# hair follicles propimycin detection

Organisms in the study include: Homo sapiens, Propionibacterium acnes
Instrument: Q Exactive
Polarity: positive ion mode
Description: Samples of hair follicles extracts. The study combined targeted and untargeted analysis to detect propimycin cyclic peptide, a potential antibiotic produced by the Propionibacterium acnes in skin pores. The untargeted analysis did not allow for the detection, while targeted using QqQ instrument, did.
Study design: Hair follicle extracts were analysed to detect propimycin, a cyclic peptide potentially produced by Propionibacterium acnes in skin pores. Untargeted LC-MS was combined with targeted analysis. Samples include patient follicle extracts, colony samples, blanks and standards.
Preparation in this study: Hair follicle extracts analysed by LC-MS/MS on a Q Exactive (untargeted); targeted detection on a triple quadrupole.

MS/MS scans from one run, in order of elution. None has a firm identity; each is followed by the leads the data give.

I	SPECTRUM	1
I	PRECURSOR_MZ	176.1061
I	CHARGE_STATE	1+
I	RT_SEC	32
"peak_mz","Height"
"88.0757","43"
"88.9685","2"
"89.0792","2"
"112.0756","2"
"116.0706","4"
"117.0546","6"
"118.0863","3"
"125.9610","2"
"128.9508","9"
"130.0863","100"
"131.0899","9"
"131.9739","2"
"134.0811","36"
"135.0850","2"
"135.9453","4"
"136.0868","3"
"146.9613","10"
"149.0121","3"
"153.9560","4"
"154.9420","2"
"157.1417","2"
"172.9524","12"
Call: Best ion formula, uncertain: C11H14NO+. This scan alone may not settle the call. Some main peaks are unassigned, so the spectrum may be mixed.

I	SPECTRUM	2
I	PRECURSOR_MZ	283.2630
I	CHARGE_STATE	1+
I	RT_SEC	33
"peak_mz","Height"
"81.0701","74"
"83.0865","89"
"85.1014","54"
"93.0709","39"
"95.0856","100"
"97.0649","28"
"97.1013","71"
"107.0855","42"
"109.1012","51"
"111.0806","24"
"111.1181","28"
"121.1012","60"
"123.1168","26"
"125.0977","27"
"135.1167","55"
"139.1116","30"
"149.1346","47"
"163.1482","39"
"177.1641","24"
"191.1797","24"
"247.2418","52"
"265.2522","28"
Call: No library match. No formula scored well. Losses from the precursor: H2O to 265.2522, 2 H2O to 247.2418. By mass alone: 111.0806 C7H11O+, 109.1012 C8H13+, 97.1013 C7H13+, 97.0649 C6H9O+, 95.0856 C7H11+, 85.1014 C6H13+, 81.0701 C6H9+.

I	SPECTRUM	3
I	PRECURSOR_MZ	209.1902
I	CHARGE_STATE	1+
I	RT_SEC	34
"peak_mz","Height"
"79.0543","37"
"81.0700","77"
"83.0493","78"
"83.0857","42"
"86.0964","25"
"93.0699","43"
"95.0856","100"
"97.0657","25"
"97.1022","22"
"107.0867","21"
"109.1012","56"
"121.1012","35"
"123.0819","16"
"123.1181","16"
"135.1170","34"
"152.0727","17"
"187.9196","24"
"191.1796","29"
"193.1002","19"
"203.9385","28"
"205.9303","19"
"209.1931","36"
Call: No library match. No formula scored well. Losses from the precursor: H2O to 191.1796. By mass alone: 109.1012 C8H13+, 95.0856 C7H11+, 93.0699 C7H9+, 83.0857 C6H11+, 83.0493 C5H7O+, 81.0700 C6H9+, 79.0543 C6H7+.

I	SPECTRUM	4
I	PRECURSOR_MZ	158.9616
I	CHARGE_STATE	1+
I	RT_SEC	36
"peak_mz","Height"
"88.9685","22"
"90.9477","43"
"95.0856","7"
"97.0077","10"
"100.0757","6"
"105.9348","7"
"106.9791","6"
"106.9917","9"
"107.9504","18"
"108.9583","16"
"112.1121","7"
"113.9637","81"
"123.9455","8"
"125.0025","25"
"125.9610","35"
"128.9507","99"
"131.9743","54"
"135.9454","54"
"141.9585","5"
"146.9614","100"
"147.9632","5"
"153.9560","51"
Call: Reads as inorganic or metal-containing ion.

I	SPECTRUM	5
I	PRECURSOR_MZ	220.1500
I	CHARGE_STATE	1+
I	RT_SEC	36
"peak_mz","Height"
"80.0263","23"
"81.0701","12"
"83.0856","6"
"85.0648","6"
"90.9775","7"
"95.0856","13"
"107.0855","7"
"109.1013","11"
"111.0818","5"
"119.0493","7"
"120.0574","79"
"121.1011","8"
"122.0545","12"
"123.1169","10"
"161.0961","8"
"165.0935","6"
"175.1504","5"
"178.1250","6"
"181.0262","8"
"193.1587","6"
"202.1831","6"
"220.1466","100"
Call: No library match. No formula scored well.

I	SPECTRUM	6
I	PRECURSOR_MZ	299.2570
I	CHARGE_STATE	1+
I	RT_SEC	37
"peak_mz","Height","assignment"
"81.0701","72","C6H9+"
"83.0857","78","C6H11+"
"85.1021","36","C6H13+"
"93.0708","22","C7H9+"
"95.0855","100","C7H11+"
"97.1012","53","C7H13+"
"107.0860","20","C8H11+"
"109.1012","62","C8H13+"
"111.1181","28",""
"119.0865","9","C9H11+"
"121.1026","33",""
"123.1181","23",""
"133.1029","24",""
"135.1185","27",""
"137.1335","21","C10H17+"
"147.1185","12",""
"149.1342","10",""
"161.1339","14",""
"191.1808","10",""
"229.0886","9",""
"245.2296","24",""
"263.2389","20",""
Call: Composition C18H35O3+; not identified further. This scan alone may not settle the call.

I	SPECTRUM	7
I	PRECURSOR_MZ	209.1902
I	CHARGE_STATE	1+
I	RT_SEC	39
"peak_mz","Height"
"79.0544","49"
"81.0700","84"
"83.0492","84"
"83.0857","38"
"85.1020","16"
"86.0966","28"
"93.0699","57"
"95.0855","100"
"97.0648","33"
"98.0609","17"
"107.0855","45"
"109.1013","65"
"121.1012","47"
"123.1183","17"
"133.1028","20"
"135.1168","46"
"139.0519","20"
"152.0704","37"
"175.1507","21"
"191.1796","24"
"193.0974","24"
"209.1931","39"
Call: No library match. No formula scored well. Losses from the precursor: H2O to 191.1796. By mass alone: 109.1013 C8H13+, 107.0855 C8H11+, 97.0648 C6H9O+, 95.0855 C7H11+, 93.0699 C7H9+, 83.0857 C6H11+, 83.0492 C5H7O+, 81.0700 C6H9+, 79.0544 C6H7+.

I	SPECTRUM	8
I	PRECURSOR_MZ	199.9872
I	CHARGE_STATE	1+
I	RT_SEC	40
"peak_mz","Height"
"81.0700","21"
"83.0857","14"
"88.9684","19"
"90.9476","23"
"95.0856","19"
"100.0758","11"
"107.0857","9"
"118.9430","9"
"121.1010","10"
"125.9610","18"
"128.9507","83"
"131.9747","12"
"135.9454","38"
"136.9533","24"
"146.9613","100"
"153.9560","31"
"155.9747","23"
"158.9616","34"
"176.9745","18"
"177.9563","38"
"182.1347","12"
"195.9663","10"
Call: Reads as inorganic or metal-containing ion.

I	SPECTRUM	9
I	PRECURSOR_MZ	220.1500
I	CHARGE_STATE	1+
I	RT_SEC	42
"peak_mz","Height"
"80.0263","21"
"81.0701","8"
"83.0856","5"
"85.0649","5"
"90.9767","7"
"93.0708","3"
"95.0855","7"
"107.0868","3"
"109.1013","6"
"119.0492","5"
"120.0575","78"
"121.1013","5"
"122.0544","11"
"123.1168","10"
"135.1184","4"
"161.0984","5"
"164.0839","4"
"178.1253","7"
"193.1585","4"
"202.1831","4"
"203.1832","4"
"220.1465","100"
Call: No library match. No formula scored well.

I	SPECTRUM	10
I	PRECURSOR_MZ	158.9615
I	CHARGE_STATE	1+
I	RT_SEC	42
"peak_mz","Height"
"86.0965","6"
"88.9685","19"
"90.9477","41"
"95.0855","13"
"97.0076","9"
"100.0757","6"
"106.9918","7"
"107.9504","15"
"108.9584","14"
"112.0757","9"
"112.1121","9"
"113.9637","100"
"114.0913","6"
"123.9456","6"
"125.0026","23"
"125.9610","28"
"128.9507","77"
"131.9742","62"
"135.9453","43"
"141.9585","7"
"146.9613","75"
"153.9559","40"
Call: Reads as inorganic or metal-containing ion.

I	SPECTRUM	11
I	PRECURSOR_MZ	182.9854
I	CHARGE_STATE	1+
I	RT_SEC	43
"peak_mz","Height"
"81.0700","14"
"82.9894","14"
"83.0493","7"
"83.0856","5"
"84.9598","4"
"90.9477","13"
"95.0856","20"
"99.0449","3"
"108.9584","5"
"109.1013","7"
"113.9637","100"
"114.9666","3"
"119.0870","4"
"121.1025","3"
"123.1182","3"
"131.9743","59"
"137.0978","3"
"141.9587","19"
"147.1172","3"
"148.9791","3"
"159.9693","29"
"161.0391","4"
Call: Reads as inorganic or metal-containing ion.

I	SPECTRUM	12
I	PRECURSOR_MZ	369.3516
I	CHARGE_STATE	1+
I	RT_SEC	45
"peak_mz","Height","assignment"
"81.0701","35","C6H9+"
"83.0864","20","C6H11+"
"85.1021","17","C6H13+"
"93.0708","13","C7H9+"
"95.0855","39","C7H11+"
"97.1021","20","C7H13+"
"107.0867","14",""
"109.1025","41",""
"119.0867","12",""
"121.1024","16",""
"123.1181","20",""
"133.1027","20",""
"135.1168","36",""
"137.1335","7",""
"147.1168","63","C11H15+"
"149.1347","19",""
"161.1326","49","C12H17+"
"175.1502","18",""
"215.1823","15",""
"243.2133","8",""
"259.2440","7",""
"369.3505","100","C27H45+ precursor"
Call: Composition C27H45+; not identified further. This scan alone may not settle the call.
Chance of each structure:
- 0.16 Cholestan-3-One, CC(C)CCCC(C)C1CCC2C3CCC4CC(=O)CCC4(C)C3CCC12C as [M+H-H2O]+
- 0.06 5-beta-cholestan-3-beta,6-beta-diol, CC(C)CCCC(C)C1CCC2C3CC(O)C4CC(O)CCC4(C)C3CCC12C as [M+H-2H2O]+
- 0.06 5beta-cholestane-3alpha,7alpha-diol, CC(C)CCCC(C)C1CCC2C3C(O)CC4CC(O)CCC4(C)C3CCC12C as [M+H-2H2O]+
- 0.05 5alpha-Hydroxycholesterol, CC(C)CCCC(C)C1CCC2C3CCC4(O)CC(O)CCC4(C)C3CCC12C as [M+H-2H2O]+
- 0.05 CC(C)CCCC(C)C1CCC2C3CCC4CC(O)CC(O)C4(C)C3CCC12C as [M+H-2H2O]+
- 0.62 not listed

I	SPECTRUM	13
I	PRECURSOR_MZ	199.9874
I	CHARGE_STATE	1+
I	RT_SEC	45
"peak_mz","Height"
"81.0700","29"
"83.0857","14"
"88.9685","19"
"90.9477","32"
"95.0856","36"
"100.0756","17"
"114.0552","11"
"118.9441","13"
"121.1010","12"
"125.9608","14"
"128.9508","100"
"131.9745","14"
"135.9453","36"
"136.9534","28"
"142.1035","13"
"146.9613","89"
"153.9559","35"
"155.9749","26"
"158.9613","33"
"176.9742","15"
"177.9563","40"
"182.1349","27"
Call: Reads as inorganic or metal-containing ion. This scan alone may not settle the call.

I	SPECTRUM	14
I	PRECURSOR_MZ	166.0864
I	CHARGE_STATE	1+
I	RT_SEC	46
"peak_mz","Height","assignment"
"81.0700","1",""
"84.9598","24",""
"93.0699","2",""
"102.9702","7",""
"103.0541","4",""
"107.0491","2",""
"107.0856","1",""
"116.9663","1",""
"120.0808","100","C8H10N+ phenylalanine immonium"
"120.9808","5",""
"121.0842","11",""
"125.0822","3",""
"131.0491","3",""
"139.9823","1",""
"143.9968","2",""
"149.0598","1",""
"166.0861","4","C9H12NO2+ precursor"
Call: [M+H]+ of C9H11NO2, probably Phenylalanine, NC(Cc1ccccc1)C(=O)O.
Chance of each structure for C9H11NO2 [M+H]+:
- 0.83 Phenylalanine, NC(Cc1ccccc1)C(=O)O
- 0.17 not listed

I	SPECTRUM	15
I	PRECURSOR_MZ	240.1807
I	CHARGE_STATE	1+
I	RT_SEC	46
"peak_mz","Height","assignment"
"81.0708","36","C6H9+"
"83.0856","29","C6H11+"
"85.1013","17","C6H13+"
"89.0598","48","C4H9O2+"
"93.0699","15","C7H9+"
"95.0855","43","C7H11+"
"97.0648","9","C6H9O+"
"97.1012","24","C7H13+"
"107.0855","18","C8H11+"
"109.1012","21","C8H13+"
"111.0817","10",""
"111.1169","9","C8H15+"
"121.1012","24",""
"123.1169","16",""
"125.0964","10","C8H13O+"
"133.0859","33",""
"135.1167","22",""
"139.1117","9","C9H15O+"
"149.1346","17",""
"195.1227","100","C8H19O5+ loss of C2H7N"
"196.1292","10",""
"205.1951","25",""
Call: Best ion formula, uncertain: C10H26NO5+. The call may need more than this one scan.

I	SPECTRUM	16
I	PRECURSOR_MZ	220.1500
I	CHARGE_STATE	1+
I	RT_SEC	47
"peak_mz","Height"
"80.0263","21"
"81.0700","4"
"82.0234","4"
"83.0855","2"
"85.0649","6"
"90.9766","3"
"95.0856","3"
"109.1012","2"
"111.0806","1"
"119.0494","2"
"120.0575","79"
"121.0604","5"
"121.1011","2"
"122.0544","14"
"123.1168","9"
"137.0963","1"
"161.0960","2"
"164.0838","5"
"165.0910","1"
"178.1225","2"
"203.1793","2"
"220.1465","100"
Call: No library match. No formula scored well.

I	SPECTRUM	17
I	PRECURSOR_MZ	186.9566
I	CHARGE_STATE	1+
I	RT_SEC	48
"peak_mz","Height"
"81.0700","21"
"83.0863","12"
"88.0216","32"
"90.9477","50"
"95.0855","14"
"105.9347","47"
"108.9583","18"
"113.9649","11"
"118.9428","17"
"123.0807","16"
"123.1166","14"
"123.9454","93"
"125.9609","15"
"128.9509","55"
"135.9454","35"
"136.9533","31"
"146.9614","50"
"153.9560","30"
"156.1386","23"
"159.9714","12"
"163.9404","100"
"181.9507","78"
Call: Reads as inorganic or metal-containing ion.

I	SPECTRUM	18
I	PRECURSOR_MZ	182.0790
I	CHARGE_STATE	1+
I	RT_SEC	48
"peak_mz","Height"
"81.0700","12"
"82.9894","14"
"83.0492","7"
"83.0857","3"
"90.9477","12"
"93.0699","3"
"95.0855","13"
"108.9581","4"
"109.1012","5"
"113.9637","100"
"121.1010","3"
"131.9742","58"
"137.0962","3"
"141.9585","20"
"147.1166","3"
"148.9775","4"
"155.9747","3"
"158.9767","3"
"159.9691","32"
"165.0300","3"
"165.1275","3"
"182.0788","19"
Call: Best ion formula, uncertain: C7H13NNaO3+. Another ion of the same compound would help confirm this. Some main peaks are unassigned, so the spectrum may be mixed.

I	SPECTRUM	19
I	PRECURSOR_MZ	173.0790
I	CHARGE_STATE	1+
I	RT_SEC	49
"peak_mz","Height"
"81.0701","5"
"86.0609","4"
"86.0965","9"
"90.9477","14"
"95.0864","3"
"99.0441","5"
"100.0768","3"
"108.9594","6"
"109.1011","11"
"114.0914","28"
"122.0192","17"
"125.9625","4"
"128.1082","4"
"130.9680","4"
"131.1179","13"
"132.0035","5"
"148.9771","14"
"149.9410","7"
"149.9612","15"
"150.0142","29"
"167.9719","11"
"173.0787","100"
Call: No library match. No formula scored well. By mass alone: 99.0441 C5H7O2+.

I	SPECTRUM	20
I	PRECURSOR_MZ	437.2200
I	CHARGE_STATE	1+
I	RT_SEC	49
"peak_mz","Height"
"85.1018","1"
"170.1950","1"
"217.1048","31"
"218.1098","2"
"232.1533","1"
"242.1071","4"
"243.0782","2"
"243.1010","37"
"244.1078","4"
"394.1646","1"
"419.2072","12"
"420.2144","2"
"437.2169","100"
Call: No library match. Formula candidates: C24H29N4O4+ 0.08.

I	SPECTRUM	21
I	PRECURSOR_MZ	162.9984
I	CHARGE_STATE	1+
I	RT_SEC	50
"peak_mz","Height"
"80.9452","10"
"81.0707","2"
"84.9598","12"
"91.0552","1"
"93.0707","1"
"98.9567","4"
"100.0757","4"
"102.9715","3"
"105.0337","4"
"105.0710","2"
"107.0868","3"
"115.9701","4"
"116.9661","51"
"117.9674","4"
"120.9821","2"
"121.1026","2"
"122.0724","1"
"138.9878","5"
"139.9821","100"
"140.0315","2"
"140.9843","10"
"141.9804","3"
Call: Reads as inorganic or metal-containing ion.

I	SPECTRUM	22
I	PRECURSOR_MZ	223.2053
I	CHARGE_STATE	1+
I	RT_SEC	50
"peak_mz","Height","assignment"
"81.0700","69","C6H9+"
"83.0856","44","C6H11+"
"85.0648","13","C5H9O+"
"85.1013","17","C6H13+"
"89.0597","60",""
"93.0700","25","C7H9+"
"95.0855","100","C7H11+"
"97.0647","21","C6H9O+"
"97.1012","35","C7H13+"
"107.0855","21","C8H11+"
"109.1012","54","C8H13+"
"111.1167","14","C8H15+"
"121.1012","32",""
"123.1167","17",""
"133.0858","38",""
"135.1170","32",""
"139.1118","13","C9H15O+ loss of C6H12"
"149.1322","16","C11H17+ loss of C4H10O"
"163.0965","14",""
"189.1641","14","C14H21+ loss of CH6O"
"191.1794","31","C14H23+ loss of CH4O"
"195.1226","78",""
Call: Tentatively the lipid FA 14:1 methyl ester (C15H28O2, [M+H-H2O]+).
